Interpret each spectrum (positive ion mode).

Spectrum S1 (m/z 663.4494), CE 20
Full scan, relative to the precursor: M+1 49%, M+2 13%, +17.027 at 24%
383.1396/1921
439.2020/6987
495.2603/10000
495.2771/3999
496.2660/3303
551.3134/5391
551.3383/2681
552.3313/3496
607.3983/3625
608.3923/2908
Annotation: The ion is C42H64O4P+. This scan alone may not settle the call. Some main peaks are unassigned, so the spectrum may be mixed. Retention time: 5.0 min.

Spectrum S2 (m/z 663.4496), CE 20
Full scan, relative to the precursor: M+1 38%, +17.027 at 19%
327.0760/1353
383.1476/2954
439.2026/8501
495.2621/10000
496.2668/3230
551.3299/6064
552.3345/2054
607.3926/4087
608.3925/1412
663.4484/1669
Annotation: [M+H]+ of C42H63O4P, probably Tris(2,4-di-tert-butylphenyl)phosphate, CC(C)(C)c1ccc(OP(=O)(Oc2ccc(C(C)(C)C)cc2C(C)(C)C)Oc2ccc(C(C)(C)C)cc2C(C)(C)C)c(C(C)(C)C)c1. Class: Organic phosphoric acids and derivatives. Retention time: 5.0 min.
Peak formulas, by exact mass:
  327.0760: C18H16O4P+
  439.2026: C26H32O4P+
  551.3299: C34H48O4P+
  607.3926: C38H56O4P+
  663.4484: C42H64O4P+ precursor
Ranked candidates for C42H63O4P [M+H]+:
  0.82 Tris(2,4-di-tert-butylphenyl)phosphate, CC(C)(C)c1ccc(OP(=O)(Oc2ccc(C(C)(C)C)cc2C(C)(C)C)Oc2ccc(C(C)(C)C)cc2C(C)(C)C)c(C(C)(C)C)c1
  0.18 other

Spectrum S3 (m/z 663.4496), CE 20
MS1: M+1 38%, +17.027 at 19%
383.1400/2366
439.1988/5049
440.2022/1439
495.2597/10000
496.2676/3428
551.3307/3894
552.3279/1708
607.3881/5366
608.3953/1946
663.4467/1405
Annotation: [M+H]+ of C42H63O4P, probably Tris(2,4-di-tert-butylphenyl)phosphate, CC(C)(C)c1ccc(OP(=O)(Oc2ccc(C(C)(C)C)cc2C(C)(C)C)Oc2ccc(C(C)(C)C)cc2C(C)(C)C)c(C(C)(C)C)c1. Some main peaks are unassigned, so the spectrum may be mixed. Retention time: 5.0 min.

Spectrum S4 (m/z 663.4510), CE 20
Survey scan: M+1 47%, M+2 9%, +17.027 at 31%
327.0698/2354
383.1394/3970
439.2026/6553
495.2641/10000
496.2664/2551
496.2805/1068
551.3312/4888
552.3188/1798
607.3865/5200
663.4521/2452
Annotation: [M+H]+ of C42H63O4P, probably Tris(2,4-di-tert-butylphenyl)phosphate, CC(C)(C)c1ccc(OP(=O)(Oc2ccc(C(C)(C)C)cc2C(C)(C)C)Oc2ccc(C(C)(C)C)cc2C(C)(C)C)c(C(C)(C)C)c1. Class: Organic phosphoric acids and derivatives. Retention time: 5.1 min.
Peak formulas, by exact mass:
  383.1394: C22H24O4P+
  439.2026: C26H32O4P+
  495.2641: C30H40O4P+
  551.3312: C34H48O4P+
  663.4521: C42H64O4P+ precursor
Ranked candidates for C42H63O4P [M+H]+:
  0.80 Tris(2,4-di-tert-butylphenyl)phosphate, CC(C)(C)c1ccc(OP(=O)(Oc2ccc(C(C)(C)C)cc2C(C)(C)C)Oc2ccc(C(C)(C)C)cc2C(C)(C)C)c(C(C)(C)C)c1
  0.20 other

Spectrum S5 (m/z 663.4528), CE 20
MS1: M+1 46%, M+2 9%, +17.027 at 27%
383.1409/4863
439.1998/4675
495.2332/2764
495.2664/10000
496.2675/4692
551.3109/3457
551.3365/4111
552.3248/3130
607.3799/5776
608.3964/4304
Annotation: Likely Tris(2,4-di-tert-butylphenyl)phosphate, CC(C)(C)c1ccc(OP(=O)(Oc2ccc(C(C)(C)C)cc2C(C)(C)C)Oc2ccc(C(C)(C)C)cc2C(C)(C)C)c(C(C)(C)C)c1 or a close isomer (C42H63O4P, [M+H]+). Retention time: 5.1 min.

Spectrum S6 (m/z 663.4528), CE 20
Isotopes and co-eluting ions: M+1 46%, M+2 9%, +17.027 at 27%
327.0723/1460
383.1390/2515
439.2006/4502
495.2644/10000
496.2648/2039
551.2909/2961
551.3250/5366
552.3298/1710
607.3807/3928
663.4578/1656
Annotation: [M+H]+ of C42H63O4P, probably Tris(2,4-di-tert-butylphenyl)phosphate, CC(C)(C)c1ccc(OP(=O)(Oc2ccc(C(C)(C)C)cc2C(C)(C)C)Oc2ccc(C(C)(C)C)cc2C(C)(C)C)c(C(C)(C)C)c1. Class: Organic phosphoric acids and derivatives. Retention time: 5.1 min.
Peak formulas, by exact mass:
  383.1390: C22H24O4P+
  439.2006: C26H32O4P+
  495.2644: C30H40O4P+
  551.3250: C34H48O4P+
  663.4578: C42H64O4P+ precursor
Ranked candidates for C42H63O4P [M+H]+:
  0.82 Tris(2,4-di-tert-butylphenyl)phosphate, CC(C)(C)c1ccc(OP(=O)(Oc2ccc(C(C)(C)C)cc2C(C)(C)C)Oc2ccc(C(C)(C)C)cc2C(C)(C)C)c(C(C)(C)C)c1
  0.18 other

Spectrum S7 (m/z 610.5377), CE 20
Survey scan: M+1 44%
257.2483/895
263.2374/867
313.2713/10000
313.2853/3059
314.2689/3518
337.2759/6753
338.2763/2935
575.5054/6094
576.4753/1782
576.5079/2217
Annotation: The ion is C37H72NO5+. Class: Glycerolipids. This scan alone may not settle the call. Retention time: 5.1 min.
Peak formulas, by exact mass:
  257.2483: C16H33O2+
  263.2374: C18H31O+
  314.2689: C18H36NO3+
  337.2759: C21H37O3+
  575.5054: C37H67O4+

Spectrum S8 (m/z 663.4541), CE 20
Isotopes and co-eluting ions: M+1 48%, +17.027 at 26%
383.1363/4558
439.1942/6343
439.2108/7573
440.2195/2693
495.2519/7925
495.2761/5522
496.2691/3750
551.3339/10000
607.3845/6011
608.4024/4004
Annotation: The ion is C42H64O4P+. This scan alone may not settle the call. Some main peaks are unassigned, so the spectrum may be mixed. Retention time: 5.1 min.

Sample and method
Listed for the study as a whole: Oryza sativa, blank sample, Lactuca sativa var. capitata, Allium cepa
Acquired on: Waters Xevo G2 Q-Tof
This injection: organism: Ananas comosus; tissue: pericarp
Data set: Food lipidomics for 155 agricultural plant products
